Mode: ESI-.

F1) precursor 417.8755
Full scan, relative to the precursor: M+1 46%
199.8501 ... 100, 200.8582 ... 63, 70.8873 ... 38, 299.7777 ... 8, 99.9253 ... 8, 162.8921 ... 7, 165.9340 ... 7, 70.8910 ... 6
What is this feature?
Reads as inorganic or metal-containing ion. A better scan would help confirm this. Elutes at 408 s. CE 21.5.

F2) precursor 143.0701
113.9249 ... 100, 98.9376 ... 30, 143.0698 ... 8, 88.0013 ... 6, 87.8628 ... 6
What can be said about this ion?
Reads as inorganic or metal-containing ion. A better scan would help confirm this. The spectrum may be mixed. Elutes at 408 s. CE 21.5.

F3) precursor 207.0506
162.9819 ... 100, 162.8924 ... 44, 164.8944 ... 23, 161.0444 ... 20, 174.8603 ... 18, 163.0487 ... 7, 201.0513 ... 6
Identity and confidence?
Reads as inorganic or metal-containing ion. The spectrum may be mixed. Elutes at 408 s. CE 21.5.

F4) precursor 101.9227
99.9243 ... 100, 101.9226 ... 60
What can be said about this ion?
Reads as inorganic or metal-containing ion. A better scan would help confirm this. The spectrum may be mixed. Elutes at 408 s. CE 21.5.

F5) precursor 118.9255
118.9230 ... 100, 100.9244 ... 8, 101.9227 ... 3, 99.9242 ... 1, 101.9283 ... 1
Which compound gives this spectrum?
Reads as inorganic or metal-containing ion. The spectrum may be mixed. Elutes at 409 s. CE 21.5.

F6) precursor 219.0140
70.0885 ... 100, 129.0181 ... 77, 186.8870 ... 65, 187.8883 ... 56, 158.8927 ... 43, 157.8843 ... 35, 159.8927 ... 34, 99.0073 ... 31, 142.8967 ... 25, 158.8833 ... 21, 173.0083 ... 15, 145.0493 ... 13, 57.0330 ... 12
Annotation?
Reads as inorganic or metal-containing ion. Elutes at 409 s. CE 21.5.

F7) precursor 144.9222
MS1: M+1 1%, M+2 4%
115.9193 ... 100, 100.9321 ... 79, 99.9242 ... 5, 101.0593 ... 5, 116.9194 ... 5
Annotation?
Reads as inorganic or metal-containing ion. Elutes at 410 s. CE 21.5.

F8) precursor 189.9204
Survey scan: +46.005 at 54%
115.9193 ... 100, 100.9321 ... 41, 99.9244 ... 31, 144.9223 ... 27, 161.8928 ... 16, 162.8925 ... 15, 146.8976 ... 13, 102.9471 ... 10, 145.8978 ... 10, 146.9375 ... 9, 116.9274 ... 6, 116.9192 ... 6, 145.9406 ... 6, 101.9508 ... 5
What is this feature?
Reads as inorganic or metal-containing ion. Elutes at 410 s. CE 21.5.

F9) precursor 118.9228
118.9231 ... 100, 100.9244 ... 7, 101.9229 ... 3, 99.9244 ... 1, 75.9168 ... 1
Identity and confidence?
Reads as inorganic or metal-containing ion. The spectrum may be mixed. Elutes at 410 s. CE 21.5.

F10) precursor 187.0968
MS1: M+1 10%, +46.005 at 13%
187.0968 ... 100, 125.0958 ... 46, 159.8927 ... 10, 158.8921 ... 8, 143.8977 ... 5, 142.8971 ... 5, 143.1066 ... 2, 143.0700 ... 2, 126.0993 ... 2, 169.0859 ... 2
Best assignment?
Reads as inorganic or metal-containing ion. A better scan would help confirm this. Elutes at 410 s. CE 21.5.

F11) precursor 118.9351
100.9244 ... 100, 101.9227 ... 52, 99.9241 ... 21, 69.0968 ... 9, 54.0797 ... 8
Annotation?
Reads as inorganic or metal-containing ion. A better scan would help confirm this. The spectrum may be mixed. Elutes at 411 s. CE 21.5.

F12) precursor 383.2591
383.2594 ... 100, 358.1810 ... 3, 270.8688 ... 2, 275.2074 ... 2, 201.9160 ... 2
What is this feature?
Composition C25H35O3-; not identified further. A better scan would help confirm this. Elutes at 411 s. CE 21.5.

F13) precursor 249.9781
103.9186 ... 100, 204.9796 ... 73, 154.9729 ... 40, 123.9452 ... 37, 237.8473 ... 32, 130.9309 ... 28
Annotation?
Reads as inorganic or metal-containing ion. Elutes at 411 s. CE 21.5.

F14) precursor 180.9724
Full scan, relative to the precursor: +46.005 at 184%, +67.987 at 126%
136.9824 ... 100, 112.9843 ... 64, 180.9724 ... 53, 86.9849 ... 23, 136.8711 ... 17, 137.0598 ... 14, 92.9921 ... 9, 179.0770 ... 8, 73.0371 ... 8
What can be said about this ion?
Reads as inorganic or metal-containing ion. Elutes at 411 s. CE 21.5.

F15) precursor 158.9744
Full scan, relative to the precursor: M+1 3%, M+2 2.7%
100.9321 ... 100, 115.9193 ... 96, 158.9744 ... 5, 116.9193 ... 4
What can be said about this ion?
Reads as inorganic or metal-containing ion. Elutes at 412 s. CE 21.5.

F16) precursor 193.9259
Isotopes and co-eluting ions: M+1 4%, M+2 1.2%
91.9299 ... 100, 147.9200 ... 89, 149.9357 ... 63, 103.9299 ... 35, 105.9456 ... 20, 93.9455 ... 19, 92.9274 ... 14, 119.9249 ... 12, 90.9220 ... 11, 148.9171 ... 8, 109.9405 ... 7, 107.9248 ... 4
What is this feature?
Reads as inorganic or metal-containing ion. Elutes at 412 s. CE 21.5.

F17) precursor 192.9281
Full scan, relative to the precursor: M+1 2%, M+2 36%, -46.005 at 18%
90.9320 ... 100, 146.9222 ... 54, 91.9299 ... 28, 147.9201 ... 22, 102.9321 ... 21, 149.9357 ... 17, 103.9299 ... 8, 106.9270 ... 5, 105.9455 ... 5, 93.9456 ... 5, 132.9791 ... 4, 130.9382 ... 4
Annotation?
Reads as inorganic or metal-containing ion. Elutes at 412 s. CE 21.5.

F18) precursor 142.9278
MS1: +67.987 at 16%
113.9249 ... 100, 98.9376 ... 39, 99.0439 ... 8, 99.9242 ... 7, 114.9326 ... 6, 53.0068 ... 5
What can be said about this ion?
Reads as inorganic or metal-containing ion. Elutes at 412 s. CE 21.5.

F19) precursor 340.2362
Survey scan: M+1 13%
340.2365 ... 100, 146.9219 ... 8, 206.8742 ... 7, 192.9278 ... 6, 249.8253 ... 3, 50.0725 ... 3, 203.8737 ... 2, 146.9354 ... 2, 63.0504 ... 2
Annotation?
Composition C23H31O2-; not identified further. What was isolated is the M+1 isotope of that ion. Elutes at 412 s. CE 21.5.

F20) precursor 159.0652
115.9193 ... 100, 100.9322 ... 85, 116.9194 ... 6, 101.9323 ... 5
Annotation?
Reads as inorganic or metal-containing ion. The spectrum may be mixed. Elutes at 413 s. CE 21.5.

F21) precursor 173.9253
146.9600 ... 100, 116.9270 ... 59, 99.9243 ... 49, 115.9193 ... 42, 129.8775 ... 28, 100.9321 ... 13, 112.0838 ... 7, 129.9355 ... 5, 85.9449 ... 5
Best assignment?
Reads as inorganic or metal-containing ion. Elutes at 413 s. CE 21.5.

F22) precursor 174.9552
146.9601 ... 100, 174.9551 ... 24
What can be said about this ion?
Reads as inorganic or metal-containing ion. Elutes at 414 s. CE 21.5.

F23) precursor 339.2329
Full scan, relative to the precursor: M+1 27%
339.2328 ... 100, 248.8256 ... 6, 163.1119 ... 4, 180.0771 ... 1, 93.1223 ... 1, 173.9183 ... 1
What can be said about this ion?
Best ion formula, uncertain: C23H31O2-. Elutes at 414 s. CE 21.5.

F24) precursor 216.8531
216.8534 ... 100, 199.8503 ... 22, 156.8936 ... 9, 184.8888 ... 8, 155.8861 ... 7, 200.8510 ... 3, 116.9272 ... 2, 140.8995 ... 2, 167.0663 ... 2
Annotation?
Reads as inorganic or metal-containing ion. Elutes at 414 s. CE 21.5.

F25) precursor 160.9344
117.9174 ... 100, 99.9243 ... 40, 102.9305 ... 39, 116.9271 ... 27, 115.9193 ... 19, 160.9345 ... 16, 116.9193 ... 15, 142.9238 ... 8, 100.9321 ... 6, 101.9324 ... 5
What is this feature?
Reads as inorganic or metal-containing ion. The spectrum may be mixed. Elutes at 414 s. CE 21.5.

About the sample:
Organism: Solanum lycopersicum
Mass spectrometer: Thermo Q Exactive Plus Orbitrap
Strain: Moneymaker
Treatment: hypoxia (48 h waterlogging)
Extract: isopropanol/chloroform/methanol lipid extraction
Material: roots
Method: C30 reversed phase, negative mode
Study: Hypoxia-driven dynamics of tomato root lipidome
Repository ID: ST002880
